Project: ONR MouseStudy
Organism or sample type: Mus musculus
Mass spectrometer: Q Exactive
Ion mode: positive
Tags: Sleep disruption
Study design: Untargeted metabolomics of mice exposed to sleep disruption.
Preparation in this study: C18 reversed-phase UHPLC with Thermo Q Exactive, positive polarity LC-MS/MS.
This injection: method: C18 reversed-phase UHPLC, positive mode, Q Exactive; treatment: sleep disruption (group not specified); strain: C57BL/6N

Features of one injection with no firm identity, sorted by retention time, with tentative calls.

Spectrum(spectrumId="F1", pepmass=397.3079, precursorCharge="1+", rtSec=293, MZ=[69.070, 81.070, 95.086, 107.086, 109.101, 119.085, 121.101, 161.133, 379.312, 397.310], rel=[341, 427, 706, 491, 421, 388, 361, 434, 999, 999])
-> By mass alone: 161.133 C12H17+, 119.085 C9H11+, 109.101 C8H13+, 107.086 C8H11+, 95.086 C7H11+, 81.070 C6H9+, 69.070 C5H9+.

Spectrum(spectrumId="F2", pepmass=194.1179, precursorCharge="1+", rtSec=293, MZ=[58.066, 81.070, 93.070, 95.049, 123.080, 135.044, 135.117, 149.060, 167.070, 194.117], rel=[176, 93, 81, 487, 68, 532, 77, 159, 653, 999], label=["C3H8N+", "C6H9+", "C7H9+", "C6H7O+ (loss of C5H9NO)", "C8H11O+ (loss of C3H5NO)", "C8H7O2+ (loss of C3H9N)", "C10H15+ (loss of CHNO2)", "C9H9O2+ (loss of C2H7N)", "", "C11H16NO2+ precursor"])
-> The ion is C11H16NO2+.

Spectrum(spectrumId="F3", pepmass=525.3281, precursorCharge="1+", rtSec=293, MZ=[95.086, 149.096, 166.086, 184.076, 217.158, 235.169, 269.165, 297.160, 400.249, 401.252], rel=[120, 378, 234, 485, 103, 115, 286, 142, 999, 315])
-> By mass alone: 95.086 C7H11+.

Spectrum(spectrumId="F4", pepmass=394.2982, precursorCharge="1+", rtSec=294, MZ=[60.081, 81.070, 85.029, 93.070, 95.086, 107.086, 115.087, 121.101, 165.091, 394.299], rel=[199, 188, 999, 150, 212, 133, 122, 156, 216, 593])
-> By mass alone: 115.087 C5H11N2O+, 107.086 C8H11+, 95.086 C7H11+, 93.070 C7H9+, 85.029 C4H5O2+, 81.070 C6H9+, 60.081 C3H10N+. Commonly read as 85.029 (the acylcarnitine marker), though other structures fit. Formula candidates: C20H44NO4S+ 0.12.

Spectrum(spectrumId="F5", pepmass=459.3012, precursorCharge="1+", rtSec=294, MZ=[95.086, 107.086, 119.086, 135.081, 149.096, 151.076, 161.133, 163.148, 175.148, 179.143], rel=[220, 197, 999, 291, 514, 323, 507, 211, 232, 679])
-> By mass alone: 163.148 C12H19+, 161.133 C12H17+, 119.086 C9H11+, 107.086 C8H11+, 95.086 C7H11+. Formula candidates: C30H39N2O2+ 0.24.

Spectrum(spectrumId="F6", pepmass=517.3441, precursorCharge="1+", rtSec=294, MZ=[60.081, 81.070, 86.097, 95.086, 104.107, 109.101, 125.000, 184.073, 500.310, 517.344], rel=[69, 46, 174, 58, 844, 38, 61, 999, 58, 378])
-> By mass alone: 104.107 C5H14NO+, 95.086 C7H11+, 86.097 C5H12N+, 60.081 C3H10N+. Commonly read as 104.107 (choline), though other structures fit.

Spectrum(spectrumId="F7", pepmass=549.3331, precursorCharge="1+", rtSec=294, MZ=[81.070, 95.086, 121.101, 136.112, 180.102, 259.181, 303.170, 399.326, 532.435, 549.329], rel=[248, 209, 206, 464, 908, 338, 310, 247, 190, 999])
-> By mass alone: 136.112 C9H14N+, 95.086 C7H11+, 81.070 C6H9+. Formula candidates: C33H45N2O5+ 0.18.

Spectrum(spectrumId="F8", pepmass=647.5103, precursorCharge="1+", rtSec=295, MZ=[67.055, 81.070, 95.086, 109.101, 121.101, 123.117, 261.221, 279.231, 280.235, 297.242], rel=[152, 326, 348, 251, 113, 150, 250, 999, 183, 473], label=["C5H7+", "C6H9+", "C7H11+", "C8H13+", "", "C9H15+", "C18H29O+", "C18H31O2+", "", "C18H33O3+"])
-> Best ion formula, uncertain: C36H71O9+. Another ion of the same compound would help confirm this.

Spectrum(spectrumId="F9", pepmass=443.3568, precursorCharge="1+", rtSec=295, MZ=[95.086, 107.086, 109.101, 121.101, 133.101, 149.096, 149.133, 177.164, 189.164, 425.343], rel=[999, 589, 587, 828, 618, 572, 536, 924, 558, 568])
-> By mass alone: 149.133 C11H17+, 109.101 C8H13+, 107.086 C8H11+, 95.086 C7H11+. Formula candidates: C26H51O3S+ 0.21.

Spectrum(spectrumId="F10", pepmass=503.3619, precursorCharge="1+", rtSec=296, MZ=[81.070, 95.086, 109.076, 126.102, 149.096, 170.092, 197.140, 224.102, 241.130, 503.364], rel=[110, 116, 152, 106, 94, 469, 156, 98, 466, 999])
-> By mass alone: 126.102 C6H12N3+, 109.076 C6H9N2+, 95.086 C7H11+, 81.070 C6H9+.

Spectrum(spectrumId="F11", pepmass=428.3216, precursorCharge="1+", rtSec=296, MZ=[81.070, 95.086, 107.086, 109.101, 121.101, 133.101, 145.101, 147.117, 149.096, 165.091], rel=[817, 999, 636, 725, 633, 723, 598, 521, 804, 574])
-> By mass alone: 147.117 C11H15+, 145.101 C11H13+, 109.101 C8H13+, 107.086 C8H11+, 95.086 C7H11+, 81.070 C6H9+.

Spectrum(spectrumId="F12", pepmass=415.2807, precursorCharge="1+", rtSec=298, MZ=[95.086, 107.086, 119.086, 133.101, 135.117, 147.117, 161.133, 357.279, 397.310, 415.282], rel=[36, 36, 50, 33, 34, 39, 33, 164, 72, 999], label=["C7H11+", "C8H11+", "C9H11+", "", "C10H15+", "C11H15+", "C12H17+", "C24H37O2+ (loss of H3NaO2)", "", "C24H40NaO4+ precursor"])
-> Likely Deoxycholic acid, CC(CCC(=O)O)C1CCC2C3CCC4CC(O)CCC4(C)C3CC(O)C12C or a close isomer (C24H40O4, [M+Na]+).
Candidates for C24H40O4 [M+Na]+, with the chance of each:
  Deoxycholic acid, CC(CCC(=O)O)C1CCC2C3CCC4CC(O)CCC4(C)C3CC(O)C12C, p=11%
  1beta,3alpha-Dihydroxy-5beta-cholan-24-oic Acid, CC(CCC(=O)O)C1CCC2C3CCC4CC(O)CC(O)C4(C)C3CCC12C, p=10%
  CC(CCC(=O)O)C1CCC2C3CCC4CC(O)CCC4(C)C3C(O)CC12C, p=9%
  COC(=O)CC(C)C1CCC2C3C(O)CC4CC(O)CCC4(C)C3CCC12C, p=6%
  CC(CCC(=O)O)C1CCC2C3C(CCC12C)C1(C)CCCCC1CC3(O)O, p=6%
  something else, p=58%

Spectrum(spectrumId="F13", pepmass=604.3249, precursorCharge="1+", rtSec=301, MZ=[98.984, 109.029, 140.068, 155.011, 207.005, 214.048, 215.051, 413.266, 414.270, 604.325], rel=[48, 33, 27, 18, 21, 999, 93, 180, 51, 251], label=["", "", "", "", "", "C10H9NNaO3+", "", "", "", "C34H47NNaO7+ precursor"])
-> Best ion formula, uncertain: C34H47NNaO7+.
Candidates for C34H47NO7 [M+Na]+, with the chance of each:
  CC(CCC(=O)O)C1CCC2C3C(O)CC4CC(OC(=O)CC5C(=O)Nc6ccccc65)CCC4(C)C3CC(O)C12C (in silico), p=23%
  something else, p=77%

Spectrum(spectrumId="F14", pepmass=478.2921, precursorCharge="1+", rtSec=301, MZ=[62.061, 69.070, 81.070, 95.086, 109.101, 123.117, 149.096, 306.279, 307.282, 337.274], rel=[45, 30, 51, 49, 31, 51, 154, 999, 240, 87], label=["C2H8NO+", "", "C6H9+", "C7H11+", "", "C9H15+", "C10H13O+", "C20H36NO+", "", "C21H37O3+"])
-> Ion C23H45NO7P+, likely [M+H]+ of C23H44NO7P; structure open. Class: Glycerophospholipids.
Candidates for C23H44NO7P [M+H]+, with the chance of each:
  GP-NAE 18:2, CCCCCC=CCC=CCCCCCCCC(=O)NCCOP(=O)(O)OCC(O)CO, p=48%
  CCCCCC=CCC=CCCCCCCCC(=O)C(CN)OP(=O)(O)OCC(O)CO, p=5%
  something else, p=47%

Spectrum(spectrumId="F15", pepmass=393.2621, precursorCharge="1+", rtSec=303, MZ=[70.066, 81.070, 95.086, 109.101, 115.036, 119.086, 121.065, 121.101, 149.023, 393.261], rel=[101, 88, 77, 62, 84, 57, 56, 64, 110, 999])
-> By mass alone: 119.086 C9H11+, 109.101 C8H13+, 95.086 C7H11+, 81.070 C6H9+, 70.066 C4H8N+. Commonly read as 70.066 (proline immonium), though other structures fit.

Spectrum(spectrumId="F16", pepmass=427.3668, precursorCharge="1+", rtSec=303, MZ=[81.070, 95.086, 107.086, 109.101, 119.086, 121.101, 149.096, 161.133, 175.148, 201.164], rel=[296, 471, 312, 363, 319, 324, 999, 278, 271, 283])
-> Formula candidates: C28H47N2O+ 0.85. The first would be C28H46N2O as [M+H]+. Under C28H47N2O+: peaks explained: 201.164 C15H21+, 175.148 C13H19+, 161.133 C12H17+, 149.096 C10H13O+, 119.086 C9H11+, 109.101 C8H13+, 107.086 C8H11+, 95.086 C7H11+, 81.070 C6H9+.

Spectrum(spectrumId="F17", pepmass=466.3369, precursorCharge="1+", rtSec=304, MZ=[75.027, 81.070, 92.053, 95.086, 107.086, 109.101, 135.117, 151.075, 430.314, 431.318], rel=[999, 253, 211, 312, 204, 251, 209, 208, 799, 330], label=["C3H7S+", "C6H9+", "C3H10NS+", "C7H11+", "C8H11+", "C8H13+", "C10H15+", "C9H11O2+", "C27H44NOS+ (loss of 2 H2O)", ""])
-> [M+H]+ of C27H47NO3S; a weak lead is CSCCNC(=O)CCC(C)C1CCC2C3CCC4CC(O)CCC4(C)C3CC(O)C12C or something close to it. This scan alone may not settle the call.
Candidates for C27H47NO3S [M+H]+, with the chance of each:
  CSCCNC(=O)CCC(C)C1CCC2C3CCC4CC(O)CCC4(C)C3CC(O)C12C, p=35%
  CSCCNC(=O)CCC(C)C1CCC2C3C(O)CC4CC(O)CCC4(C)C3CCC12C, p=15%
  something else, p=50%

Spectrum(spectrumId="F18", pepmass=331.2841, precursorCharge="1+", rtSec=305, MZ=[69.070, 74.060, 81.070, 83.086, 91.054, 95.086, 97.101, 109.101, 121.101, 263.237], rel=[836, 999, 741, 879, 486, 913, 982, 627, 566, 614], label=["C5H9+", "", "C6H9+", "C6H11+", "C7H7+", "C7H11+", "C7H13+", "C8H13+", "", "C18H31O+ (loss of CH8O3)"])
-> The ion is C19H39O4+. Class: Fatty Acyls.

Spectrum(spectrumId="F19", pepmass=542.3195, precursorCharge="1+", rtSec=305, MZ=[81.070, 86.097, 95.086, 104.107, 146.982, 483.248, 484.254, 501.296, 502.299, 542.320], rel=[55, 165, 57, 999, 172, 344, 90, 154, 65, 96], label=["C6H9+", "C5H12N+", "C7H11+", "C5H14NO+", "C2H5NaO4P+", "C23H41NaO7P+ (loss of C3H9N)", "", "", "", "C26H50NNaO7P+ precursor"])
-> Ion C26H50NNaO7P+, likely [M+Na]+ of C26H50NO7P; structure open. Class: Glycerophospholipids.

Spectrum(spectrumId="F20", pepmass=369.2410, precursorCharge="1+", rtSec=305, MZ=[81.070, 93.070, 95.086, 97.065, 107.086, 109.101, 135.117, 179.143, 195.117, 369.243], rel=[85, 71, 102, 62, 61, 58, 64, 61, 62, 999], label=["C6H9+", "C7H9+", "C7H11+", "C6H9O+", "C8H11+", "C8H13+", "C10H15+", "C12H19O+", "C15H15+", "C24H33O3+ precursor"])
-> Best ion formula, uncertain: C24H33O3+.

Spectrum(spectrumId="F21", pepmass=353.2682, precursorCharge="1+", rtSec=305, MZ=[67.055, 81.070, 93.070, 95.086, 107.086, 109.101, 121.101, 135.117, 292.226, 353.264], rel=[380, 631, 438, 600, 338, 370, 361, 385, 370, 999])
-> By mass alone: 135.117 C10H15+, 109.101 C8H13+, 107.086 C8H11+, 95.086 C7H11+, 93.070 C7H9+, 81.070 C6H9+, 67.055 C5H7+.

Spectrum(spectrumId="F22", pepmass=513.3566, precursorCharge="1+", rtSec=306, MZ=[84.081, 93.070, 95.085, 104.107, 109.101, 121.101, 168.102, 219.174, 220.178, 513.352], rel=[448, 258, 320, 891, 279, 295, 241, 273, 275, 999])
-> By mass alone: 109.101 C8H13+, 104.107 C5H14NO+, 95.085 C7H11+, 93.070 C7H9+, 84.081 C5H10N+. Commonly read as 104.107 (choline), 84.081 (lysine or pipecolate immonium), though other structures fit. Formula candidates: C27H49N2O7+ 0.13.

Spectrum(spectrumId="F23", pepmass=580.3427, precursorCharge="1+", rtSec=306, MZ=[76.022, 81.070, 95.086, 107.086, 109.101, 121.101, 146.060, 162.022, 179.049, 192.065], rel=[679, 906, 678, 322, 447, 323, 508, 566, 999, 710], label=["C2H6NS+", "C6H9+", "C7H11+", "C8H11+", "C8H13+", "", "C9H8NO+", "C5H8NO3S+", "", "C10H10NO3+"])
-> Ion C30H50N3O6S+, likely [M+H]+ of C30H49N3O6S; structure open. Class: Carboxylic acids and derivatives. This scan alone may not settle the call.
Candidates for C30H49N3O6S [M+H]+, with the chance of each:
  CC(C)=CCCC(C)=CCCC(C)=CCCC(C)=CCSCC(NC(=O)CCC(N)C(=O)O)C(=O)NCC(=O)O, p=38%
  CC(C)=CCCC(C)=CCCC(C)=CCCC(C)=CCNC(CCC(=O)NC(CS)C(=O)NCC(=O)O)C(=O)O, p=12%
  something else, p=50%

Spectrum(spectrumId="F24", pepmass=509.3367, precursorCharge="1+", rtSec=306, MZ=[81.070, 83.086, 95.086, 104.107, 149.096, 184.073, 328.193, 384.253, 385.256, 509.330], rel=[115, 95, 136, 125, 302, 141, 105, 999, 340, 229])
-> By mass alone: 104.107 C5H14NO+, 95.086 C7H11+, 83.086 C6H11+, 81.070 C6H9+.

Spectrum(spectrumId="F25", pepmass=315.1950, precursorCharge="1+", rtSec=306, MZ=[76.040, 81.070, 187.112, 188.115, 199.111, 213.128, 227.143, 269.190, 298.237, 315.195], rel=[247, 41, 999, 134, 73, 47, 60, 78, 53, 625], label=["", "C6H9+", "C13H15O+", "", "C14H15O+", "C15H17O+", "C16H19O+ (loss of C4H8O2)", "C19H25O+ (loss of CH2O2)", "", "C20H27O3+ precursor"])
-> [M+H]+ of C20H26O3; best candidate, uncertain: CC(C)c1ccc2c(c1)C(=O)CC1C(C)(C(=O)O)CCCC21C. Class: Prenol lipids.
Candidates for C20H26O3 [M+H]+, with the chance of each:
  CC(C)c1ccc2c(c1)C(=O)CC1C(C)(C(=O)O)CCCC21C, p=65%
  CC(C)c1ccc2c(c1)C(=O)CC1C(C)(C)CCCC21C(=O)O, p=6%
  CC(C)c1ccc2c(c1)C(=O)CC1C(C)(OC=O)CCCC21C, p=5%
  CC(C)c1ccc2c(c1)CC(=O)C1C(C)(C(=O)O)CCCC21C, p=4%
  CC(C)c1ccc2c(c1)C(=O)CC1(C)C(C(=O)O)CCCC21C, p=4%
  something else, p=16%

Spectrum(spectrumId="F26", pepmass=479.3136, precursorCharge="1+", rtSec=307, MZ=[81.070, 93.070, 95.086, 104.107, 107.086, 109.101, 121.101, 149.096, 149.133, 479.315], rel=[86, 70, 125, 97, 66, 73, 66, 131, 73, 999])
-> By mass alone: 149.133 C11H17+, 109.101 C8H13+, 107.086 C8H11+, 104.107 C5H14NO+, 95.086 C7H11+, 93.070 C7H9+, 81.070 C6H9+. Commonly read as 104.107 (choline), though other structures fit.

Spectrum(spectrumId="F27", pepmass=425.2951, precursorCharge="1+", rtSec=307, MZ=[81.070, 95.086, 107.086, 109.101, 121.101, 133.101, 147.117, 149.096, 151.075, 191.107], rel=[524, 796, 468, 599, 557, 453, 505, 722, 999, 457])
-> By mass alone: 147.117 C11H15+, 109.101 C8H13+, 107.086 C8H11+, 95.086 C7H11+, 81.070 C6H9+.

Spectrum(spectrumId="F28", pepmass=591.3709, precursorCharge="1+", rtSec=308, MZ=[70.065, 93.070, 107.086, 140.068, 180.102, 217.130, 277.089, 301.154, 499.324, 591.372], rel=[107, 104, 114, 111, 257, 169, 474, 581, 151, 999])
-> By mass alone: 107.086 C8H11+, 93.070 C7H9+, 70.065 C4H8N+. Commonly read as 70.065 (proline immonium), though other structures fit.

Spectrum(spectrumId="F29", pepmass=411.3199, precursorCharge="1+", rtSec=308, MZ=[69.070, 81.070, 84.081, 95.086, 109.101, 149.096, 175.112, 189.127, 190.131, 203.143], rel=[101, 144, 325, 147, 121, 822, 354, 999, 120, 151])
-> By mass alone: 109.101 C8H13+, 95.086 C7H11+, 84.081 C5H10N+, 81.070 C6H9+, 69.070 C5H9+. Commonly read as 84.081 (lysine or pipecolate immonium), though other structures fit. Formula candidates: C23H43N2O4+ 0.30.

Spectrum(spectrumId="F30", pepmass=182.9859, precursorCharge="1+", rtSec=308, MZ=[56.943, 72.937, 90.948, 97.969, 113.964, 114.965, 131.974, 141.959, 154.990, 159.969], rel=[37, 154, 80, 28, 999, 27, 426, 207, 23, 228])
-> Likely inorganic or metal-containing ion.

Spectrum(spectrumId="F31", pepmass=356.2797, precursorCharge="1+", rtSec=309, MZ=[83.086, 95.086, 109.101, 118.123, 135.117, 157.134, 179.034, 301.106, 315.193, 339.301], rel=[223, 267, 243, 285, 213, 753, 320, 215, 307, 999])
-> Best ion formula, uncertain: C20H38NO4+.

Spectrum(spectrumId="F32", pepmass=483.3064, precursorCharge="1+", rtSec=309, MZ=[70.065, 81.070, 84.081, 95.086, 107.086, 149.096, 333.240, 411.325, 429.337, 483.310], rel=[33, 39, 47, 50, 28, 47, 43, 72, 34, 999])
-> By mass alone: 107.086 C8H11+, 95.086 C7H11+, 84.081 C5H10N+, 81.070 C6H9+, 70.065 C4H8N+. Commonly read as 84.081 (lysine or pipecolate immonium), 70.065 (proline immonium), though other structures fit.

Spectrum(spectrumId="F33", pepmass=351.2515, precursorCharge="1+", rtSec=310, MZ=[57.070, 67.055, 81.070, 95.085, 109.101, 123.044, 124.047, 333.242, 334.245, 351.251], rel=[25, 26, 46, 42, 39, 542, 38, 259, 71, 999], label=["C4H9+", "C5H7+", "C6H9+", "C7H11+", "C8H13+", "C7H7O2+", "", "C21H33O3+ (loss of H2O)", "", "C21H35O4+ precursor"])
-> Best ion formula, uncertain: C21H35O4+. This scan alone may not settle the call.
